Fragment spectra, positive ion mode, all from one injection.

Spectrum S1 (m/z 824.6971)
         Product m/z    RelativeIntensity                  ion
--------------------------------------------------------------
             277.218                0.066          C18H29O2+
             495.441                0.472          C31H59O4+
             517.427                0.099
             533.420                0.211
             549.488                0.069          C35H65O4+
             561.453                0.200
             573.487                0.061
             577.519                0.141          C37H69O4+
             589.483                0.192
             771.650                0.074 C49H87O6+ (2 H2O + NH3 lost)
             773.669                0.184
             789.661                0.178 C49H89O7+ (H2O + NH3 lost)
             806.689                0.075 C49H92NO7+ (H2O lost)
             824.697                1.000 C49H94NO8+ precursor
-> Ion formula probably C49H94NO8+. Another ion of the same compound would help confirm this. (p = 0.76). Observed at 8.3 min.

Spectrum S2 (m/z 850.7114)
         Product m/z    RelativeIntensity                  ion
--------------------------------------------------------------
             521.457                0.381          C33H61O4+
             523.471                0.128          C33H63O4+
             543.443                0.057
             559.436                0.179
             561.456                0.056          C35H61O5+
             577.447                0.213          C35H61O6+
             587.469                0.068
             589.481                0.111          C37H65O5+
             605.480                0.126          C37H65O6+
             797.668                0.084 C51H89O6+ (2 H2O + NH3 lost)
             799.684                0.219
             815.678                0.231 C51H91O7+ (H2O + NH3 lost)
             832.705                0.055 C51H94NO7+ (H2O lost)
             850.713                1.000 C51H96NO8+ precursor
-> Likely formula C51H92O8 ([M+NH4]+, ion C51H96NO8+). (p = 0.80). Observed at 8.4 min.

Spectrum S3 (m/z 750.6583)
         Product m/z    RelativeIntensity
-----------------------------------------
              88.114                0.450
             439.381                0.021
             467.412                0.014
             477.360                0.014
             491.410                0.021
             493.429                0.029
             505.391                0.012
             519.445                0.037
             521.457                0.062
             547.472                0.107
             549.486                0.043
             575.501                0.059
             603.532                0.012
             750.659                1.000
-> Ion formula probably C46H88NO6+. Observed at 8.4 min.

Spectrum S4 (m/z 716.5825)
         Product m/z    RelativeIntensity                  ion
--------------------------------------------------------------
             161.133                0.060            C12H17+
             417.298                0.079          C26H41O4+
             443.323                0.044
             445.329                0.026
             471.347                0.097          C30H47O4+
             473.359                0.035          C30H49O4+
             493.426                0.777          C31H57O4+
             499.385                0.091
             527.409                0.151 C34H55O4+ (C10H23NO2 lost)
             549.490                0.033 C35H65O4+ (C9H13NO2 lost)
             630.619                0.026
             716.581                1.000 C44H78NO6+ precursor
-> Ion formula probably C44H78NO6+. Observed at 8.4 min.

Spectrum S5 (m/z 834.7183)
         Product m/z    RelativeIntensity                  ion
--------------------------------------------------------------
             493.392                0.091          C30H53O5+
             517.427                0.072          C33H57O4+
             519.442                0.231          C33H59O4+
             521.457                0.076          C33H61O4+
             545.458                0.244          C35H61O4+
             547.472                0.110          C35H63O4+
             571.472                0.089
             573.486                0.114          C37H65O4+
             599.504                0.136
             601.519                0.053          C39H69O4+
             781.677                0.061 C51H89O5+ (2 H2O + NH3 lost)
             799.682                1.000 C51H91O6+ (H2O + NH3 lost)
             817.683                0.111
             834.717                0.570 C51H96NO7+ precursor
-> Ion formula probably C51H96NO7+. Observed at 8.3 min.

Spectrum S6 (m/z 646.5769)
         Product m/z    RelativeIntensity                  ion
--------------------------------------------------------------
             203.179                0.037
             268.301                0.086           C18H38N+
             269.227                0.063            C20H29+
             287.236                0.020
             361.275                1.000          C23H37O3+
             629.552                0.251 C41H73O4+ (NH3 lost)
             646.572                0.539 C41H76NO4+ precursor
-> Ion formula probably C41H76NO4+. Observed at 8.4 min.

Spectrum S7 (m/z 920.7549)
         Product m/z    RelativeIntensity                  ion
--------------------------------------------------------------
             575.505                0.161          C37H67O4+
             577.521                0.201          C37H69O4+
             587.468                0.071          C37H63O5+
             589.485                0.054          C37H65O5+
             613.485                0.167
             621.471                0.065          C37H65O7+
             629.479                0.084
             647.489                0.155          C39H67O7+
             747.614                0.053 C46H83O7+ (C9H19NO2 lost)
             799.643                0.047
             869.725                0.349
             885.719                0.140 C55H97O8+ (H2O + NH3 lost)
             903.730                0.162 C55H99O9+ (NH3 lost)
             920.757                1.000 C55H102NO9+ precursor
-> Ion formula probably C55H102NO9+. Likely class: Glycerolipids. (p = 0.78). Observed at 8.3 min.

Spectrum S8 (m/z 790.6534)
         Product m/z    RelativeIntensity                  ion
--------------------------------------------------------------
             102.129                0.017
             155.107                0.041           C9H15O2+
             491.375                0.152          C30H51O5+
             493.388                0.099          C30H53O5+
             517.391                0.026
             573.489                0.017
             577.520                0.031
             601.521                0.834 C39H69O4+ (C9H19NO3 lost)
             605.551                0.028
             773.640                0.053
             790.658                1.000 C48H88NO7+ precursor
-> Ion formula probably C48H88NO7+. Observed at 8.4 min.

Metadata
Source: Homo sapiens
Method: positive ion mode
Treatment: vehicle control (untreated)
Material: white adipose tissue
Study: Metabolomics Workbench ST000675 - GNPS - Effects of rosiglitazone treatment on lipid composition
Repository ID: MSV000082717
